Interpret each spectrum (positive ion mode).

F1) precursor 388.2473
91.050 5
95.080 7
104.048 5 C7H6N+
105.061 12
107.084 14 C8H11+
109.099 10 C8H13+
119.085 4 C9H11+
120.043 7 C7H6NO+
121.096 6
132.043 100 C8H6NO+
133.046 7
150.056 29 C8H8NO2+
342.240 5 C22H32NO2+ loss of CH2O2
352.225 63 C23H30NO2+ loss of 2 H2O
353.230 13
370.236 89 C23H32NO3+ loss of H2O
371.238 24
388.246 20 C23H34NO4+ (precursor)
Call: Ion formula probably C23H34NO4+. Estimated probability 0.71. tR 18.7 min.

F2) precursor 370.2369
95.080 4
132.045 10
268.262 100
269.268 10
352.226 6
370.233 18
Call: Ion formula probably C23H32NO3+. Another ion of the same compound would help confirm this. Some main peaks are unassigned, so the spectrum may be mixed. tR 18.7 min.

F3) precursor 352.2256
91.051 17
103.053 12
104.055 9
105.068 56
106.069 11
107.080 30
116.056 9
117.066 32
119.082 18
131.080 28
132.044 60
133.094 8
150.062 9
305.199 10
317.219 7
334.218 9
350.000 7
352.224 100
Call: Ranked ion formulas (unconfirmed): C18H30N3O4+ 0.27. tR 18.7 min.

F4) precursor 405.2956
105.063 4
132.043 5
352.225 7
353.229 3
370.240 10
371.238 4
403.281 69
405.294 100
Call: Low-mass fragments fit 105.063 C3H9N2O2+. Ranked ion formulas (unconfirmed): C20H41N2O6+ 0.10. tR 18.7 min.

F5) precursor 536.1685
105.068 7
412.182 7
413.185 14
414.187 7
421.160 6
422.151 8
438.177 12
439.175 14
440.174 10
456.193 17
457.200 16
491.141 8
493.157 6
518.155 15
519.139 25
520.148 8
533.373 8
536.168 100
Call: Losses from the precursor: NH3 to 519.139, H2O to 518.155, HNCO to 493.157, CH3NO to 491.141. tR 18.8 min.

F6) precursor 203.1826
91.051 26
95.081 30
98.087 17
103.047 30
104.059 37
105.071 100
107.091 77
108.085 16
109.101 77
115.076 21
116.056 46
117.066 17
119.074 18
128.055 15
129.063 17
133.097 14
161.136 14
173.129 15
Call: Losses from the precursor: C3H6 to 161.136. tR 18.8 min.

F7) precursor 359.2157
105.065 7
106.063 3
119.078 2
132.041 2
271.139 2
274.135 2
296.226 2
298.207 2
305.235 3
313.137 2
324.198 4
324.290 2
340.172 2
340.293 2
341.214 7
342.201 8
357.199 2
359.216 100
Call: The ion is C20H32NaO4+. Another ion of the same compound would help confirm this. tR 18.9 min.

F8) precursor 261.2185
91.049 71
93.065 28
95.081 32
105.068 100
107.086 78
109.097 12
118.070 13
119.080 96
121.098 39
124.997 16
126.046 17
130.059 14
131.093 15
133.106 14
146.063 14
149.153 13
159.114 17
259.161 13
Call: Ion formula probably C18H29O+. Another ion of the same compound would help confirm this. Some main peaks are unassigned, so the spectrum may be mixed. tR 18.9 min.

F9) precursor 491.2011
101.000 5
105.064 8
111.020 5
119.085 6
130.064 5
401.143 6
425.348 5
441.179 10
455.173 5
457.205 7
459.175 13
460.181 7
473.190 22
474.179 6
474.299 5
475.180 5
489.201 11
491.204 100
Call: Losses from the precursor: H2O to 473.190, CH4O to 459.175. tR 18.9 min.

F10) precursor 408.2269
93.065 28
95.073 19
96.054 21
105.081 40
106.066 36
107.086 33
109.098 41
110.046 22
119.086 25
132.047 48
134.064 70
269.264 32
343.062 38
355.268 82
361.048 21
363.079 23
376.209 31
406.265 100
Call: Low-mass fragments fit 107.086 C8H11+. tR 18.9 min.

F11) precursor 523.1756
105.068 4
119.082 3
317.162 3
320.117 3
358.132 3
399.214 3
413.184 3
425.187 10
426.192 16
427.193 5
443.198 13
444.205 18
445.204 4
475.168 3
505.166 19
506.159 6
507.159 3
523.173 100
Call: Losses from the precursor: H2O to 505.166, CH4S to 475.168. tR 19.1 min.

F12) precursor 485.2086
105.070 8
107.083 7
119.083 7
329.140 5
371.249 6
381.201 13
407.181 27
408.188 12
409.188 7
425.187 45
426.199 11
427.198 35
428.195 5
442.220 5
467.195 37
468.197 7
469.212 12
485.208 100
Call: Losses from the precursor: H2O to 467.195, C2H4O2 to 425.187. Ranked ion formulas (unconfirmed): C29H29N2O5+ 0.30; C19H38N2O8PS+ 0.08. tR 19.1 min.

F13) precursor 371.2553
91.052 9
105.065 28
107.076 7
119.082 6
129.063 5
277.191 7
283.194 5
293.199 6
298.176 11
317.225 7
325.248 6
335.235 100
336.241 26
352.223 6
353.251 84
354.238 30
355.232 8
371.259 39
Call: The ion is C24H35O3+. May be an in-source fragment. tR 19.1 min.

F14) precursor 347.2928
91.048 18
95.082 18
103.051 15
105.069 100 C8H9+
107.092 10
117.066 18
121.098 11
131.082 15
133.100 45 C10H13+
271.239 44 C20H31+ loss of C3H8O2
272.247 12
275.084 87
289.107 10
307.115 20
311.269 26 C23H35+ loss of 2 H2O
329.281 52 C23H37O+ loss of H2O
330.286 16
347.297 10 C23H39O2+ (precursor)
Call: Ion formula probably C23H39O2+. Estimated probability 0.57. tR 19.3 min.
Candidates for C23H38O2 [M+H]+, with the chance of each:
- CCCC1(O)CCC2C3CCC4CC(=O)C(C)CC4(C)C3CCC21C (0.12)
- Rosterolone, CCCC1(O)CCC2C3CCC4CC(=O)CC(C)C4(C)C3CCC21C (0.06)
- 16-(4-methylphenyl)hexadecanoic acid, Cc1ccc(CCCCCCCCCCCCCCCC(=O)O)cc1 (0.04)
- none of these (0.78)

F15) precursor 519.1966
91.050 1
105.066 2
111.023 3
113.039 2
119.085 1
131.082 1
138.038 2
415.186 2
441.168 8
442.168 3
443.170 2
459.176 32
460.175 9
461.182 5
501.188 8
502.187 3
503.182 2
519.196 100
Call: Losses from the precursor: C2H4O2 to 459.176. Ranked ion formulas (unconfirmed): C23H32N2NaO10+ 0.59; C25H31N2O10+ 0.31. The first would be C23H32N2O10 as [M+Na]+. If C23H32N2NaO10+: assigned ions: 501.188 C23H30N2NaO9+, 138.038 C3H8NO5+, 119.085 C9H11+, 113.039 C9H5+. tR 19.3 min.

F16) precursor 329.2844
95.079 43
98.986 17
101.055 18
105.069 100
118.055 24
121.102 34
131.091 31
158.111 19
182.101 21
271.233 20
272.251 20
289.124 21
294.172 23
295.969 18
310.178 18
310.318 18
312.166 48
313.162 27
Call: Low-mass fragments fit 121.102 C9H13+. tR 19.3 min.

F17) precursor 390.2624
91.049 3
105.063 12
107.085 10 C8H11+
109.099 7 C8H13+
119.084 11 C9H11+
120.045 6 C7H6NO+
121.097 4
132.040 11
150.055 4 C8H8NO2+
336.234 6 C23H30NO+ loss of 3 H2O
354.241 100 C23H32NO2+ loss of 2 H2O
355.244 29
356.246 8
370.231 8
371.244 4
372.252 56 C23H34NO3+ loss of H2O
373.255 16
390.263 11 C23H36NO4+ (precursor)
Call: Ion formula probably C23H36NO4+. This scan alone may not settle the call. Estimated probability 0.71. tR 19.4 min.
Candidates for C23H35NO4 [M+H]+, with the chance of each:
- 4-(15-carboxypentadec-9-enylamino)benzoic acid, O=C(O)CCCCCC=CCCCCCCCCNc1ccc(C(=O)O)cc1 (0.11)
- none of these (0.89)

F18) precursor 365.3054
95.083 53 C7H11+
99.036 16
104.053 14
105.072 100
107.084 44 C8H11+
109.092 31
119.084 22 C9H11+
131.080 24
133.097 43
149.127 15
271.244 50 C20H31+ loss of C3H10O3
289.255 23
311.270 23 C23H35+ loss of 3 H2O
329.281 96 C23H37O+ loss of 2 H2O
330.288 26
347.291 62 C23H39O2+ loss of H2O
348.300 31
363.250 21
Call: Ion formula probably C23H41O3+. Estimated probability 0.84. tR 19.4 min.

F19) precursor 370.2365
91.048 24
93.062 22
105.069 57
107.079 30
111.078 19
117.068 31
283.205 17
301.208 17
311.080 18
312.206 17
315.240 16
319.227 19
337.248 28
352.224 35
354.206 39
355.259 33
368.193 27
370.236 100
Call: Losses from the precursor: H2O to 352.224. Low-mass fragments fit 107.079 C3H11N2O2+. tR 19.4 min.

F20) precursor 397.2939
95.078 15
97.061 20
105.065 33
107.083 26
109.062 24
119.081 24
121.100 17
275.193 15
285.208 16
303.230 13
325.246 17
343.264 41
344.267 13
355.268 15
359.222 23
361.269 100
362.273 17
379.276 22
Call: Ion formula probably C23H41O5+. tR 19.5 min.

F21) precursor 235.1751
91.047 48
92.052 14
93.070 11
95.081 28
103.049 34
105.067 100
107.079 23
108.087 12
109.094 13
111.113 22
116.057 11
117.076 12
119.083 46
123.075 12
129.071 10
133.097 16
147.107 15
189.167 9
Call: Low-mass fragments fit 107.079 C3H11N2O2+. tR 19.6 min.

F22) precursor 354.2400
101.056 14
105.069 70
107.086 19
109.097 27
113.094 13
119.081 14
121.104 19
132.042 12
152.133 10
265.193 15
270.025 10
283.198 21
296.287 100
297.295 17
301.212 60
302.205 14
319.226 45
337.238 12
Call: Low-mass fragments fit 107.086 C8H11+. tR 19.7 min.

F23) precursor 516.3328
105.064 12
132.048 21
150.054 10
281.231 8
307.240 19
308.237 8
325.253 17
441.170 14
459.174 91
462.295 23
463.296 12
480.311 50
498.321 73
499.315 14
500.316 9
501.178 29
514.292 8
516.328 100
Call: Losses from the precursor: H2O to 498.321, 2 H2O to 480.311, 3 H2O to 462.295. Low-mass fragments fit 105.064 C3H9N2O2+. tR 19.7 min.

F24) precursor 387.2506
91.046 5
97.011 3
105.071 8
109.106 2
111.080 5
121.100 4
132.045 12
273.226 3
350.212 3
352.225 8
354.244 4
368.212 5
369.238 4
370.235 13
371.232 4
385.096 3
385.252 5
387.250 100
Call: Losses from the precursor: H2O to 369.238. tR 19.8 min.

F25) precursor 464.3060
95.088 2
105.069 4 C8H9+
107.084 2 C8H11+
285.167 3
363.214 2
375.185 2
376.178 6
391.203 4
392.202 3
395.288 2
405.226 2 C29H29N2+ loss of C3H9N
406.234 3
420.242 21 C29H30N3+ loss of C3H8
421.250 4
422.246 2
434.259 11 C30H32N3+ loss of C2H6
435.263 8
464.304 100 C32H38N3+ (precursor)
Call: Ion formula probably C32H38N3+. Estimated probability 0.89. tR 19.9 min.
Candidates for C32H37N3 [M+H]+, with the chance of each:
- CCN(CC)c1ccc(C=Cc2cc(-c3ccc(N(CC)CC)cc3)n(-c3ccccc3)c2)cc1 (0.11)
- CCN=C1C=CC(=C(c2ccc(N(C)CC)cc2)c2ccc(N(CC)CC)cc2)c2ccccc21 (0.03)
- none of these (0.86)

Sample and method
Sample origin: Streptomyces
MS platform: micrOTOF-Q II
Run details: material: bacterial culture extract; setting: deep sea; medium: A1 liquid medium; method: C18 reverse phase, ESI positive, micrOTOF-Q II; insecticidal activity class: C; extract: ethyl acetate
Title: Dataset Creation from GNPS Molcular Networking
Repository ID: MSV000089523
